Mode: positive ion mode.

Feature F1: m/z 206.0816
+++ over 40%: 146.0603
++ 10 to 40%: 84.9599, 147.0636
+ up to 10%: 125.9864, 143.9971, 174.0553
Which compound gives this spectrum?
Likely calcium adduct ion: CaC5H16N3O3+. It comes off at 2.9 min.

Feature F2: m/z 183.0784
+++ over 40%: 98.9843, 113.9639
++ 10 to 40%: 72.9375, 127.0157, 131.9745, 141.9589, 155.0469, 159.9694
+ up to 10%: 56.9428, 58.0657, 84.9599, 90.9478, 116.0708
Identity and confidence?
Precursor loses C2H4 to 155.0469, C4H8 to 127.0157. Assigned ions: 155.0469 C4H12O4P+, 127.0157 C2H8O4P+, 98.9843 H4O4P+. Ion formula C6H16O4P+; adduct and structure open. Some main peaks are unassigned, so the spectrum may be mixed. It comes off at 2.9 min.

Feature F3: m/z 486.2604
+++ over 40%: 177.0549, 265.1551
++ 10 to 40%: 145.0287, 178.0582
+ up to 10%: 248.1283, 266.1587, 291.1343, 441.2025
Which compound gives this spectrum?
Ion formula probably C26H36N3O6+. This ion alone may not settle the call. It comes off at 3.2 min.

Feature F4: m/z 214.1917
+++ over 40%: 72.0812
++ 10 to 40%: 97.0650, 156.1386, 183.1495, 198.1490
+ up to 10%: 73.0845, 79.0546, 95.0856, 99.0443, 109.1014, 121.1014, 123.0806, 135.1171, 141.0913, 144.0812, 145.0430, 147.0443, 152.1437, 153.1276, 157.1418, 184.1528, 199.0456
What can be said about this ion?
Precursor loses CH5N to 183.1495. Small ions: 156.1386 C9H18NO+, 97.0650 C6H9O+, 95.0856 C7H11+, 72.0812 C4H10N+. Candidate ion formulas, none certain: C11H24N3O+ (60% of fragment height). Top candidate: [M+H]+ of C11H23N3O. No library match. It comes off at 3.1 min.

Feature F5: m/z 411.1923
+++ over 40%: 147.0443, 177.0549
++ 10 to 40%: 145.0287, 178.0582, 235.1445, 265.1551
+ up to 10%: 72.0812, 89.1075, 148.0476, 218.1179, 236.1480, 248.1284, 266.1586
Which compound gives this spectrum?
[M+H]+ of C23H26N2O5, probably COc1cc(C=CC(=O)NCCCCNC(=O)C=Cc2ccc(O)cc2)ccc1O. Class: Cinnamic acids and derivatives. It comes off at 3.1 min.
Chance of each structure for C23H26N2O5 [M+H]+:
  COc1cc(C=CC(=O)NCCCCNC(=O)C=Cc2ccc(O)cc2)ccc1O 0.72
  Coumaroyl feruloylputrescine, COc1cc(C=CC(=O)N(CCCCN)C(=O)C=Cc2ccc(O)cc2)ccc1O 0.04
  not listed 0.24

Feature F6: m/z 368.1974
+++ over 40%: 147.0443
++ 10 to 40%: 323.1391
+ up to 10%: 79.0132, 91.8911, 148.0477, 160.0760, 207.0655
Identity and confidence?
Precursor loses C2H7N to 323.1391. Fragment formulas: 323.1391 C19H19N2O3+, 147.0443 C9H7O2+. Ion formula probably C21H26N3O3+. It comes off at 3.1 min.

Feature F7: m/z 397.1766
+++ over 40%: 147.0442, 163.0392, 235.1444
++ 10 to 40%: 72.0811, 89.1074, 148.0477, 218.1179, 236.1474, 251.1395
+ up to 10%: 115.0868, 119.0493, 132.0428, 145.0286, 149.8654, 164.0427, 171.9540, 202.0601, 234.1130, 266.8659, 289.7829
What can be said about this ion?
Fragments: 235.1444 C13H19N2O2+, 163.0392 C9H7O3+, 147.0442 C9H7O2+. [M+H]+ of C22H24N2O5, probably O=C(C=Cc1ccc(O)cc1)NCCCCNC(=O)C=Cc1ccc(O)c(O)c1. Class: Cinnamic acids and derivatives. It comes off at 3.0 min.
Chance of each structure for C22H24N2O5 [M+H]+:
  O=C(C=Cc1ccc(O)cc1)NCCCCNC(=O)C=Cc1ccc(O)c(O)c1 0.75
  not listed 0.25

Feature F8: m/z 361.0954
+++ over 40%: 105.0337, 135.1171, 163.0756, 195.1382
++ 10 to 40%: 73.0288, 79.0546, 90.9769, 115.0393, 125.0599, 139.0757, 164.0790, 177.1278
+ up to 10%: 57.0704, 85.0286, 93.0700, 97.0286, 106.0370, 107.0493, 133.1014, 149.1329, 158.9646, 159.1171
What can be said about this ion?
Candidate ion formulas, none certain: C15H21O8S+ (91% of fragment height). Top candidate: [M+H]+ of C15H20O8S. Under C15H21O8S+: main product ions: 195.1382 C12H19O2+, 163.0756 C10H11O2+, 135.1171 C10H15+. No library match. It comes off at 3.1 min.

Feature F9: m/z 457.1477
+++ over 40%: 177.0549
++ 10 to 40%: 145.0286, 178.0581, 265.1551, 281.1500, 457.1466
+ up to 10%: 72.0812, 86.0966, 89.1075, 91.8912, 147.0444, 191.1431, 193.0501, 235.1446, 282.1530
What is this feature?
Main product ions: 193.0501 C10H9O4+, 191.1431 C13H19O+, 177.0549 C10H9O3+, 147.0444 C9H7O2+, 145.0286 C9H5O2+. Ion formula probably C22H26NaO9+. It comes off at 3.0 min.

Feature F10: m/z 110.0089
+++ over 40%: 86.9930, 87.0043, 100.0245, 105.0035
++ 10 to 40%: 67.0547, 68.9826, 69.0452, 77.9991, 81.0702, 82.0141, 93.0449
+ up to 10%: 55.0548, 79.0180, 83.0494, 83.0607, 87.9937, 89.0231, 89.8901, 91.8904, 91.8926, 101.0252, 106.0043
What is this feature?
Likely magnesium adduct ion: MgC3H4NO2+. It comes off at 2.9 min.

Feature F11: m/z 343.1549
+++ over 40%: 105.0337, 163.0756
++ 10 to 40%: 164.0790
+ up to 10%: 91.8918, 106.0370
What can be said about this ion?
Peaks explained: 163.0756 C10H11O2+, 105.0337 C7H5O+. [M+H]+ of C20H22O5; best candidate, uncertain: Di(propylene glycol) dibenzoate, CC(COCC(C)OC(=O)c1ccccc1)OC(=O)c1ccccc1. Class: Benzene and substituted derivatives. It comes off at 2.9 min.
Chance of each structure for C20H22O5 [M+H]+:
  Di(propylene glycol) dibenzoate, CC(COCC(C)OC(=O)c1ccccc1)OC(=O)c1ccccc1 0.61
  2-(2-benzoyloxypropoxy)propyl benzoate, CC(COC(=O)c1ccccc1)OCC(C)OC(=O)c1ccccc1 0.11
  3-(3-benzoyloxypropoxy)propyl benzoate, O=C(OCCCOCCCOC(=O)c1ccccc1)c1ccccc1 0.10
  2-(1-benzoyloxypropan-2-yloxy)propyl benzoate, CC(COC(=O)c1ccccc1)OC(C)COC(=O)c1ccccc1 0.09
  not listed 0.09

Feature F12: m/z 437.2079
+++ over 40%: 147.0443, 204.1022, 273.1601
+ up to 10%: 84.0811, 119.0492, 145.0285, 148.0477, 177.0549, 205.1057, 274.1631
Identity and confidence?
Fragment formulas: 273.1601 C16H21N2O2+, 204.1022 C12H14NO2+, 177.0549 C10H9O3+, 147.0443 C9H7O2+, 119.0492 C8H7O+, 84.0811 C5H10N+. C25H29N2O5+; most likely C25H28N2O5 as [M+H]+. No structure assigned. It comes off at 3.1 min.

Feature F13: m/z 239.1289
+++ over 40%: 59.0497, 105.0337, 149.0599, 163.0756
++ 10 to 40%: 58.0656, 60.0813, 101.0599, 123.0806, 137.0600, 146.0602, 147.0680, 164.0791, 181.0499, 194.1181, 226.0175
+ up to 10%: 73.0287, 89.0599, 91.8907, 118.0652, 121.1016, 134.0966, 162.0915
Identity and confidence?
Peaks explained: 163.0756 C10H11O2+, 149.0599 C9H9O2+, 105.0337 C7H5O+, 59.0497 C3H7O+. Ion formula probably C13H19O4+. It comes off at 3.2 min.

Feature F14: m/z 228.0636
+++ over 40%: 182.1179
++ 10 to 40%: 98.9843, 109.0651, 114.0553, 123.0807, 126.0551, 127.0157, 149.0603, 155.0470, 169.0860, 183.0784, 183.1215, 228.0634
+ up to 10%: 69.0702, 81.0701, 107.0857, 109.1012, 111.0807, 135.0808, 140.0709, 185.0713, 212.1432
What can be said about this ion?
Ion formula C11H11NNaO3+; adduct and structure open. This ion alone may not settle the call. It comes off at 2.9 min.

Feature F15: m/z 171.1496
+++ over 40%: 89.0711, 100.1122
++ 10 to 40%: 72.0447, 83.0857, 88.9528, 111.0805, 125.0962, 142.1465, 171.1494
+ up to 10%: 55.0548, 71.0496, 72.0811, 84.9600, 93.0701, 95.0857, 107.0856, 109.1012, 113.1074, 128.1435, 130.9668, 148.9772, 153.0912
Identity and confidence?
Fragments: 111.0805 C7H11O+, 100.1122 C6H14N+, 89.0711 C3H9N2O+, 72.0447 C3H6NO+. C9H19N2O+; most likely C9H18N2O as [M+H]+. No structure assigned. It comes off at 3.0 min.
Chance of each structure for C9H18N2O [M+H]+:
  3-amino-N-cyclohexylpropanamide, NCCC(=O)NC1CCCCC1 0.04
  1-Cyclohexyl-3-ethylurea, CCNC(=O)NC1CCCCC1 0.04
  2-amino-N-cyclohexylpropanamide, CC(N)C(=O)NC1CCCCC1 0.03
  not listed 0.89

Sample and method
Sample origin: Mus musculus
MS platform: Q Exactive
Preparation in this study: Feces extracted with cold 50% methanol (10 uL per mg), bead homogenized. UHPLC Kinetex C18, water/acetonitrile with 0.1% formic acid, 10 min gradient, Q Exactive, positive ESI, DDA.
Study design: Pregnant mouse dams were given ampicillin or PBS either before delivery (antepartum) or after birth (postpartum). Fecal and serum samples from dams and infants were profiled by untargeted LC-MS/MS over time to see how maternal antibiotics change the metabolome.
Material: feces
Method: C18 positive mode DDA Q Exactive
Data set: Maternal Infant Mouse Antibiotics
